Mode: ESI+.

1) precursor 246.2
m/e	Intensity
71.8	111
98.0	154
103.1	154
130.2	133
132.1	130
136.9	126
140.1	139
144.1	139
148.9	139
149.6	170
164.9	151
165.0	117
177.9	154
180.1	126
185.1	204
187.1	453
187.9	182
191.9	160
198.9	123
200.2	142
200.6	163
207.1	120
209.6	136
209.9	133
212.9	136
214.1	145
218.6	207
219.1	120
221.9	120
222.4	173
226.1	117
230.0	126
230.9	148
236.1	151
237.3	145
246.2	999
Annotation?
Tentative composition C12H24NO4+. The call may need more than this one scan. Retention 15.2 min.

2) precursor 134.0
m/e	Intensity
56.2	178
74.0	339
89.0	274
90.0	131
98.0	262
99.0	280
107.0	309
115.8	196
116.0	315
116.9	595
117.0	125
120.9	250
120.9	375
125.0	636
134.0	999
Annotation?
Likely inorganic or metal-containing ion. A better scan would help confirm this. Retention 16.5 min.

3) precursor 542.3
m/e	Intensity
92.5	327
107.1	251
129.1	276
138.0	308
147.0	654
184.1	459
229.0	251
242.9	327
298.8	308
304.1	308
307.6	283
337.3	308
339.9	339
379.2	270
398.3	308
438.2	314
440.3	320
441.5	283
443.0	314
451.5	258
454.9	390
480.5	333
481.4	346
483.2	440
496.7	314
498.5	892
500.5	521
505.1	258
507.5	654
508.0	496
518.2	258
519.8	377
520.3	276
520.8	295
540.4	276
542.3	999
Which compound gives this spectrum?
Tentative composition C26H50NNaO7P+. The call may need more than this one scan. Retention 31.0 min.

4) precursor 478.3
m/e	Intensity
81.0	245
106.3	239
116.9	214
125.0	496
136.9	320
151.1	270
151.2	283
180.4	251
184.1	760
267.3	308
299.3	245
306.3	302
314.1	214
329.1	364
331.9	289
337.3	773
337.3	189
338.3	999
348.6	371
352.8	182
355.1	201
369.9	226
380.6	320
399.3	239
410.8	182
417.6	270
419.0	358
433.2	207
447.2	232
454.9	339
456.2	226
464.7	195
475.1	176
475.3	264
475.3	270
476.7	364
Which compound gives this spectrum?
Tentative composition C23H45NO7P+. A better scan would help confirm this. Retention 31.2 min.

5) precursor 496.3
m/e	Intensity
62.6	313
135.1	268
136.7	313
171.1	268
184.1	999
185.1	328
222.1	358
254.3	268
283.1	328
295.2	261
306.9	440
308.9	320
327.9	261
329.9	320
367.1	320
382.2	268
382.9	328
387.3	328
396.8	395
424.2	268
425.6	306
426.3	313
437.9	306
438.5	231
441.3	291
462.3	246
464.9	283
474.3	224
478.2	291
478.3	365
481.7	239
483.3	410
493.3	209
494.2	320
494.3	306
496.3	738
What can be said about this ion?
The ion is C24H51NO7P+. A better scan would help confirm this. Retention 32.9 min.

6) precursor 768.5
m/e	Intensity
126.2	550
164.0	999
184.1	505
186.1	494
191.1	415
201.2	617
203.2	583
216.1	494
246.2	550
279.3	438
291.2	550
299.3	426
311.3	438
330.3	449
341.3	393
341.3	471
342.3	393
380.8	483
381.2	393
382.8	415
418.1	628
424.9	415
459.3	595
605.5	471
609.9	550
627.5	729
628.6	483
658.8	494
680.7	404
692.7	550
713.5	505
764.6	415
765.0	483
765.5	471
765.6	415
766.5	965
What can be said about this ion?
Tentative composition C41H80NNaO8P+. Another ion of the same compound would help confirm this. Retention 36.5 min.

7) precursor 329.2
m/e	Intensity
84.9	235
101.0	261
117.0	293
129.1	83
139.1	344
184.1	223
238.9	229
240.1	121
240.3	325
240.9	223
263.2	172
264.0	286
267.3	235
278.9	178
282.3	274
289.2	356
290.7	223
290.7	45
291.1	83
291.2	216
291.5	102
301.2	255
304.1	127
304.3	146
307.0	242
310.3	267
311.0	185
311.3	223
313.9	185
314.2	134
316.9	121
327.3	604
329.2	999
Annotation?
Tentative composition C20H34NaO2+. Another ion of the same compound would help confirm this. Retention 37.7 min.

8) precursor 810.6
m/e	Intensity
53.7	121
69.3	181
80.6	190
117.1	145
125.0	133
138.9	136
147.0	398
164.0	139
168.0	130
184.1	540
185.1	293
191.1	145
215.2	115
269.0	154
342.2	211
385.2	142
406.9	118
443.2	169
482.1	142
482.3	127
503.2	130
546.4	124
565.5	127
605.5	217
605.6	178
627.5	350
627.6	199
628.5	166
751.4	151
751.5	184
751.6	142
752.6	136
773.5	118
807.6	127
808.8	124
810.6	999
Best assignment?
Tentative composition C46H85NO8P+. The call may need more than this one scan. Retention 37.9 min.

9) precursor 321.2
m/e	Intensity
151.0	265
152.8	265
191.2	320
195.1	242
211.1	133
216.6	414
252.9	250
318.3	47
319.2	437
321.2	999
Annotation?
Tentative composition C18H34NaO3+. Another ion of the same compound would help confirm this. Retention 38.5 min.

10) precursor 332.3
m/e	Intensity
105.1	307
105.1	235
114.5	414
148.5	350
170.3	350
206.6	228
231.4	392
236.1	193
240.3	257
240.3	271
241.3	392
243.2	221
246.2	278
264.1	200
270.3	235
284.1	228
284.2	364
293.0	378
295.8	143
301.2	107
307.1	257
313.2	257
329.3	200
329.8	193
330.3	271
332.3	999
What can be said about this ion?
Tentative composition C23H42N+. A better scan would help confirm this. Retention 40.0 min.

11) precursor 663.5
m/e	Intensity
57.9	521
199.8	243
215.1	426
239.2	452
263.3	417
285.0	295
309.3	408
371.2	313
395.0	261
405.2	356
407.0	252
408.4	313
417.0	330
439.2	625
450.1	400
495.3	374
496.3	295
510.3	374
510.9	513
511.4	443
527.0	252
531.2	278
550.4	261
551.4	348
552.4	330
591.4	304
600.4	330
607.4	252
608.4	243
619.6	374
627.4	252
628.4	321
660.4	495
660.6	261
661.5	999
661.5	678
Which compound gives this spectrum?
Tentative composition C42H64O4P+. The call may need more than this one scan. Retention 43.6 min.

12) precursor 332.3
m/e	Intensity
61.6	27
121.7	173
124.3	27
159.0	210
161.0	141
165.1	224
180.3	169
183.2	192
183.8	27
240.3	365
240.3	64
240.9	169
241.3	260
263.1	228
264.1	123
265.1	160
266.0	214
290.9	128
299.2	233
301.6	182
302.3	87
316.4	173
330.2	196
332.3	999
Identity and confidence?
Tentative composition C23H42N+. A better scan would help confirm this. Retention 43.8 min.

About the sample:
Organism: Mus musculus
Instrument: maXis
Sample metadata: material: intestine
Project: Autism MIA mouse model 20140808
